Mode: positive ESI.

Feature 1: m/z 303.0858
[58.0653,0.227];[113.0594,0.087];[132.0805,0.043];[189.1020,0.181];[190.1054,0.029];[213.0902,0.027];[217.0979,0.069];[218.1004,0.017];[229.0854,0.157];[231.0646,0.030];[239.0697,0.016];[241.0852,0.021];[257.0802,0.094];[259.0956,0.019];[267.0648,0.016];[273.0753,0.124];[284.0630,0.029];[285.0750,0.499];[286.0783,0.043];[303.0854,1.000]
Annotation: Ion C16H15O6+, likely [M+H]+ of C16H14O6; structure open. It comes off at 274 s.
Peaks: 303.0854 = C16H15O6+ precursor | 285.0750 = C16H13O5+ (H2O lost) | 273.0753 = C15H13O5+ (CH2O lost) | 257.0802 = C15H13O4+ (CH2O2 lost) | 241.0852 = C15H13O3+ (CH2O3 lost) | 231.0646 = C13H11O4+ (C3H4O2 lost) | 229.0854 = C14H13O3+ (C2H2O3 lost) | 213.0902 = C14H13O2+ (C2H2O4 lost) | 113.0594 = C6H9O2+

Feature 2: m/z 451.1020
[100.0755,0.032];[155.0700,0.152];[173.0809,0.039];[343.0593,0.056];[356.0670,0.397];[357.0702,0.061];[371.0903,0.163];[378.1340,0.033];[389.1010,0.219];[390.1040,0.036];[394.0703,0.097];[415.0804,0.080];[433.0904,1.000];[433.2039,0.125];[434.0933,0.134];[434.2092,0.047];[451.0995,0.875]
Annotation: Mass differences fit H2O to 433.0904. By mass alone: 155.0700 C8H11O3+. Ranked ion formulas (unconfirmed): C22H21ClN2NaO5+, score 0.09. It comes off at 274 s.

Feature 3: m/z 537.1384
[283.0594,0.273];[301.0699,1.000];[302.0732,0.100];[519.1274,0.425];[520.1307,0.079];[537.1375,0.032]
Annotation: Mass differences fit H2O to 519.1274. Ranked ion formulas (unconfirmed): C26H27ClN2NaO7+, score 0.48. It comes off at 275 s.

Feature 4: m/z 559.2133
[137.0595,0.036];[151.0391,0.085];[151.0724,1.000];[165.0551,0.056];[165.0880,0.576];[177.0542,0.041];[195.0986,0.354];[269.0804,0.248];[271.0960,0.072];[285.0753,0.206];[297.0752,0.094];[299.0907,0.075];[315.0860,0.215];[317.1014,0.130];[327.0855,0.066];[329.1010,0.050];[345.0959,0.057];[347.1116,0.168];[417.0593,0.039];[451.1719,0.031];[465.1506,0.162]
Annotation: Ranked ion formulas (unconfirmed): C27H36NaO11+, score 0.29. It comes off at 276 s.

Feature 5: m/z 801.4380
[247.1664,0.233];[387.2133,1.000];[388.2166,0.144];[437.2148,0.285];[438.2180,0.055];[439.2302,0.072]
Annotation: Tentative composition C42H66NaO13+. Another ion of the same compound would help confirm this. It comes off at 276 s.
Peaks: 439.2302 = C21H36NaO8+ | 387.2133 = C21H32NaO5+ | 247.1664 = C14H24NaO2+

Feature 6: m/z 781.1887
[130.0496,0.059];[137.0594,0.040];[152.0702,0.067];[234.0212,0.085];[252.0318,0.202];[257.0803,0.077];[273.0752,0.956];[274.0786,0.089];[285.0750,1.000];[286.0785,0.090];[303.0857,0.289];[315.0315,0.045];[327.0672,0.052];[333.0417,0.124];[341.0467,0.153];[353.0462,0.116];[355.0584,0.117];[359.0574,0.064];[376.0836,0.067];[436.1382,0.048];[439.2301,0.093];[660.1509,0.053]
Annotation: By mass alone: 152.0702 C8H10NO2+, 130.0496 C5H8NO3+. It comes off at 277 s.

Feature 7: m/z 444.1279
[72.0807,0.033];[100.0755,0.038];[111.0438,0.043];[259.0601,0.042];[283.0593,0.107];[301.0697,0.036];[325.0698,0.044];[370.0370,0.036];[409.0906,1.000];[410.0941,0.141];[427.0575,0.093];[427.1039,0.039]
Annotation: Ion C22H22NO9+, likely [M+NH4]+ of C22H18O9; structure open. It comes off at 288 s.
Peaks: 409.0906 = C22H17O8+ (H2O + NH3 lost) | 325.0698 = C18H13O6+ | 283.0593 = C16H11O5+ | 259.0601 = C14H11O5+ | 111.0438 = C6H7O2+

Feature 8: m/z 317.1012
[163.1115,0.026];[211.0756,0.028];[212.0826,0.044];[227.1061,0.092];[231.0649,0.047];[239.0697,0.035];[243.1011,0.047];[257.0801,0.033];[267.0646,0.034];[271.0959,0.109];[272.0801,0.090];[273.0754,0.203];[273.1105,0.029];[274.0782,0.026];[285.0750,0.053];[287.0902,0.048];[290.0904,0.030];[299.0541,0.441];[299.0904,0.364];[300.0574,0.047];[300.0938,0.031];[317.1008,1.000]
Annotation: Ion C17H17O6+, likely [M+H]+ of C17H16O6; structure open. It comes off at 288 s.
Peaks: 317.1008 = C17H17O6+ precursor | 299.0904 = C17H15O5+ (H2O lost) | 287.0902 = C16H15O5+ (CH2O lost) | 285.0750 = C16H13O5+ (CH4O lost) | 273.0754 = C15H13O5+ (C2H4O lost) | 271.0959 = C16H15O4+ (CH2O2 lost) | 267.0646 = C16H11O4+ (CH6O2 lost) | 257.0801 = C15H13O4+ (C2H4O2 lost) | 243.1011 = C15H15O3+ (C2H2O3 lost) | 239.0697 = C15H11O3+ (C2H6O3 lost) | 231.0649 = C13H11O4+ (C4H6O2 lost) | 227.1061 = C15H15O2+ (C2H2O4 lost) | 212.0826 = C14H12O2+• | 211.0756 = C14H11O2+

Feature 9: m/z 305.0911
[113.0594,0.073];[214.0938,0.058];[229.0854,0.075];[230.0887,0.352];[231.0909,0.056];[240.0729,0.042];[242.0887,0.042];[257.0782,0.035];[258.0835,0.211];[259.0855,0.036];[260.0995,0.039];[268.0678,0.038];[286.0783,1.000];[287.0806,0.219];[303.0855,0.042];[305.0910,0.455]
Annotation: Tentative composition C18H13N2O3+. It comes off at 292 s.

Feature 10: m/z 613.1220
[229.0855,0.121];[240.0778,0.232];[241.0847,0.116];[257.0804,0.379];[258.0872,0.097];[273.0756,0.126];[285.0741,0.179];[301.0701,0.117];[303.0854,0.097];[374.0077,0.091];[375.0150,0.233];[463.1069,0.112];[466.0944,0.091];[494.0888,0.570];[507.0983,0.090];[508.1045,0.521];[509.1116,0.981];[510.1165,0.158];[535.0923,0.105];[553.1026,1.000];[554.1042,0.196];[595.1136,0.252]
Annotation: Mass differences fit C2H4O2 to 553.1026. Ranked ion formulas (unconfirmed): C21H24F3N4O14+, score 0.33; C33H23F2N2O6S+, score 0.33. It comes off at 293 s.

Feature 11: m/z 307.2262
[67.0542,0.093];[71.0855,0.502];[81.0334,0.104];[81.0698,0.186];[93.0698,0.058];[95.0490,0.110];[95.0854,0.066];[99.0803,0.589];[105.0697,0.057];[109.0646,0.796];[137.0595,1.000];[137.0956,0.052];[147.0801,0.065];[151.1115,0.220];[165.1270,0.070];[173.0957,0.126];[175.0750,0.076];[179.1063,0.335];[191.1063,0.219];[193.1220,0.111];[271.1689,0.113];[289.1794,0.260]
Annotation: Tentatively the lipid FA 18:4;O methyl ester (C19H30O3, [M+H]+). It comes off at 296 s.
Peaks: 193.1220 = C12H17O2+ | 191.1063 = C12H15O2+ | 179.1063 = C11H15O2+ | 165.1270 = C11H17O+ | 151.1115 = C10H15O+ | 147.0801 = C10H11O+ | 137.0956 = C9H13O+ | 137.0595 = C8H9O2+ | 109.0646 = C7H9O+ | 105.0697 = C8H9+ | 99.0803 = C6H11O+ | 95.0854 = C7H11+ | 95.0490 = C6H7O+ | 93.0698 = C7H9+ | 81.0698 = C6H9+ | 81.0334 = C5H5O+ | 71.0855 = C5H11+ | 67.0542 = C5H7+

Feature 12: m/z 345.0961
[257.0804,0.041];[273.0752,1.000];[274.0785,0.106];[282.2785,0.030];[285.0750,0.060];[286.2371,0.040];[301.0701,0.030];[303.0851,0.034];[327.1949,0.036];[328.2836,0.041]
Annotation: Ion C18H17O7+, likely [M+H]+ of C18H16O7; structure open. It comes off at 298 s.
Peaks: 285.0750 = C16H13O5+ (C2H4O2 lost) | 273.0752 = C15H13O5+ (C3H4O2 lost) | 257.0804 = C15H13O4+ (C3H4O3 lost)

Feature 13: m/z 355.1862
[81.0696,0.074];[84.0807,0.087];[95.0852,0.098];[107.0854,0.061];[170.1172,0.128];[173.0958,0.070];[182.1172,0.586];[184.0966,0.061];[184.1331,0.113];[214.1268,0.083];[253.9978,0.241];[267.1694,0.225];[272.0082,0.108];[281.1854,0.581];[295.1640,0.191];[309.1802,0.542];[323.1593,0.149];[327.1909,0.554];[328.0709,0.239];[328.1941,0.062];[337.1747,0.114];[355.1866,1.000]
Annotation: Ion C17H27N2O6+, likely [M+H]+ of C17H26N2O6; structure open. It comes off at 298 s.
Peaks: 355.1866 = C17H27N2O6+ precursor | 337.1747 = C17H25N2O5+ (H2O lost) | 327.1909 = C16H27N2O5+ (CO lost) | 323.1593 = C16H23N2O5+ (CH4O lost) | 309.1802 = C16H25N2O4+ (CH2O2 lost) | 295.1640 = C15H23N2O4+ (C2H4O2 lost) | 281.1854 = C15H25N2O3+ (C2H2O3 lost) | 267.1694 = C14H23N2O3+ (C3H4O3 lost) | 184.1331 = C10H18NO2+ | 184.0966 = C9H14NO3+ | 182.1172 = C10H16NO2+ | 173.0958 = C12H13O+ | 170.1172 = C9H16NO2+ | 107.0854 = C8H11+ | 95.0852 = C7H11+ | 84.0807 = C5H10N+ | 81.0696 = C6H9+

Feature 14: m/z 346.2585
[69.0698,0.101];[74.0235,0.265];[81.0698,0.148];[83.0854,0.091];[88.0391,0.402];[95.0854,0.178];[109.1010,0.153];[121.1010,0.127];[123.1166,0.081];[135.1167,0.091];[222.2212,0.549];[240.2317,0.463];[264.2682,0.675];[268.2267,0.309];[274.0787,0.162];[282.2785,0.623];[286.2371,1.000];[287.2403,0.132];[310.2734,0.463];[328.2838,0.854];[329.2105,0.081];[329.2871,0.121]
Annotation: Ion C18H36NO5+, likely [M+H]+ of C18H35NO5; structure open. It comes off at 300 s.
Peaks: 286.2371 = C16H32NO3+ (C2H4O2 lost) | 268.2267 = C16H30NO2+ (C2H6O3 lost) | 240.2317 = C15H30NO+ | 222.2212 = C15H28N+ | 135.1167 = C10H15+ | 123.1166 = C9H15+ | 109.1010 = C8H13+ | 95.0854 = C7H11+ | 88.0391 = C3H6NO2+ | 83.0854 = C6H11+ | 81.0698 = C6H9+ | 74.0235 = C2H4NO2+ | 69.0698 = C5H9+

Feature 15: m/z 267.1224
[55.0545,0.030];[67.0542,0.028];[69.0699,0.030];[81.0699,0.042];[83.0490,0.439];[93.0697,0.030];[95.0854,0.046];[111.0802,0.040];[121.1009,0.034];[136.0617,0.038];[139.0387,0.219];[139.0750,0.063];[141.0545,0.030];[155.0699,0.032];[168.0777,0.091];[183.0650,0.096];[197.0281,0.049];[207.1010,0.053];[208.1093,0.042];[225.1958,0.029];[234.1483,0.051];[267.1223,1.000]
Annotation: Ion C14H19O5+, likely [M+H]+ of C14H18O5; structure open. It comes off at 300 s.
Peaks: 267.1223 = C14H19O5+ precursor | 207.1010 = C12H15O3+ (C2H4O2 lost) | 183.0650 = C9H11O4+ (C5H8O lost) | 168.0777 = C9H12O3+• | 155.0699 = C8H11O3+ | 141.0545 = C7H9O3+ | 139.0750 = C8H11O2+ | 139.0387 = C7H7O3+ | 111.0802 = C7H11O+ | 95.0854 = C7H11+ | 93.0697 = C7H9+ | 83.0490 = C5H7O+ | 81.0699 = C6H9+ | 69.0699 = C5H9+ | 67.0542 = C5H7+ | 55.0545 = C4H7+

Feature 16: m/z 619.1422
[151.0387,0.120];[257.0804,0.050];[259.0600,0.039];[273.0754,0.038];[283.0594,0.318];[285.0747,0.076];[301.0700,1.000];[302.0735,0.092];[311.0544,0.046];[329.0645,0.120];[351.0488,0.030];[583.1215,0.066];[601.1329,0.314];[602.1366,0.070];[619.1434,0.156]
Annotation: Mass differences fit H2O to 601.1329. Ranked ion formulas (unconfirmed): C32H32BrN2O6+, score 0.13. It comes off at 302 s.

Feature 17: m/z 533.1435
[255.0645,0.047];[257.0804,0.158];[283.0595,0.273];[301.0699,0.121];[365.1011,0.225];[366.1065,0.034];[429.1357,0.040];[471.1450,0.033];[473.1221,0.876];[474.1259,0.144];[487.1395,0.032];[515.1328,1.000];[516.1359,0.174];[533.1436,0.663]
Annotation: Tentative composition C29H25O10+. It comes off at 303 s.
Peaks: 533.1436 = C29H25O10+ precursor | 515.1328 = C29H23O9+ (H2O lost) | 473.1221 = C27H21O8+ (C2H4O2 lost) | 365.1011 = C21H17O6+ | 301.0699 = C16H13O6+ | 283.0595 = C16H11O5+ | 257.0804 = C15H13O4+ | 255.0645 = C15H11O4+

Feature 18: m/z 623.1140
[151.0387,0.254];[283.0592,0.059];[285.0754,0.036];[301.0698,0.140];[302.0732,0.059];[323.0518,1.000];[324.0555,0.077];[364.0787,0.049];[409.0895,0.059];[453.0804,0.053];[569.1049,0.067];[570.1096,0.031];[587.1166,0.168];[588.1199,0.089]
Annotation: Tentative composition C32H24NaO12+. It comes off at 305 s.
Peaks: 453.0804 = C23H17O10+ | 409.0895 = C20H18NaO8+ | 323.0518 = C16H12NaO6+ | 301.0698 = C16H13O6+ | 283.0592 = C16H11O5+ | 151.0387 = C8H7O3+

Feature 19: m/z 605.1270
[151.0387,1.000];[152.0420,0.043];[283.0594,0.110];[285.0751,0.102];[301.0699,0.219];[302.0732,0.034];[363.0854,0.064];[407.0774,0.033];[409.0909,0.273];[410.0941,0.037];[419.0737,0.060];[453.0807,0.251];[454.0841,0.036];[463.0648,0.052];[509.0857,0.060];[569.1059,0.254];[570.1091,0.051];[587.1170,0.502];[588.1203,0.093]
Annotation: Ion C31H25O13+, likely [M+H]+ of C31H24O13; structure open. It comes off at 306 s.
Peaks: 587.1170 = C31H23O12+ (H2O lost) | 569.1059 = C31H21O11+ (2 H2O lost) | 509.0857 = C29H17O9+ (C2H8O4 lost) | 463.0648 = C24H15O10+ | 453.0807 = C23H17O10+ | 409.0909 = C22H17O8+ | 363.0854 = C21H15O6+ | 301.0699 = C16H13O6+ | 285.0751 = C16H13O5+ | 283.0594 = C16H11O5+ | 151.0387 = C8H7O3+

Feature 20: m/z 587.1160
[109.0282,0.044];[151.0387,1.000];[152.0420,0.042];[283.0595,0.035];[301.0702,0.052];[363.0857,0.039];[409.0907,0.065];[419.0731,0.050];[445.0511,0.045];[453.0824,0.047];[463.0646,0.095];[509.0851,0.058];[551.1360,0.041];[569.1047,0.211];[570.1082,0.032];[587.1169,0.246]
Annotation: Mass differences fit H2O to 569.1047. Ranked ion formulas (unconfirmed): C30H20N4NaO8+, score 0.33. It comes off at 307 s.

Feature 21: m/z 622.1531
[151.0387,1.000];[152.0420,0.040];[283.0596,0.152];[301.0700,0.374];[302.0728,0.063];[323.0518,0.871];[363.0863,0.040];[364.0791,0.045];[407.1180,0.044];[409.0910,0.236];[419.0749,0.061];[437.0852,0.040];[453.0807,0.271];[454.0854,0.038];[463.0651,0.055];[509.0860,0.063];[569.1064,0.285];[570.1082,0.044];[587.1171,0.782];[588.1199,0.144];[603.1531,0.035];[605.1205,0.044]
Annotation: Ion C31H28NO13+, likely [M+NH4]+ of C31H24O13; structure open. It comes off at 307 s.
Peaks: 587.1171 = C31H23O12+ (H2O + NH3 lost) | 569.1064 = C31H21O11+ (2 H2O + NH3 lost) | 509.0860 = C29H17O9+ | 463.0651 = C24H15O10+ | 453.0807 = C23H17O10+ | 419.0749 = C23H15O8+ | 409.0910 = C22H17O8+ | 301.0700 = C16H13O6+ | 283.0596 = C16H11O5+ | 151.0387 = C8H7O3+

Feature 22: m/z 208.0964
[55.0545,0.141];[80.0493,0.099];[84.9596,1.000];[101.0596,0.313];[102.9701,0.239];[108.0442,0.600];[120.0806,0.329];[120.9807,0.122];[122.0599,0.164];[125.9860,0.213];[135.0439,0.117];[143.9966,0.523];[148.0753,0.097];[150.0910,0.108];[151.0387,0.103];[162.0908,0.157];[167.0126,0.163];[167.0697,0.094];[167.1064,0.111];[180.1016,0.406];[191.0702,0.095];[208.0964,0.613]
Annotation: Probably not a sample metabolite as such: calcium adduct ion, CaC5H18N3O3+. It comes off at 308 s.

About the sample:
Organism: Alternaria
Acquired on: Q Exactive
Preparation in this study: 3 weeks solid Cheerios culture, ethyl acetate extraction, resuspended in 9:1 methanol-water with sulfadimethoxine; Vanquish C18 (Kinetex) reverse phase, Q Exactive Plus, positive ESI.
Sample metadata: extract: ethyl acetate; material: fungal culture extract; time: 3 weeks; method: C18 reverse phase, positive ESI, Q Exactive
Dataset: Chemical and Genetic Fungal Diversity
Keywords: LCMS, ALTERNARIA
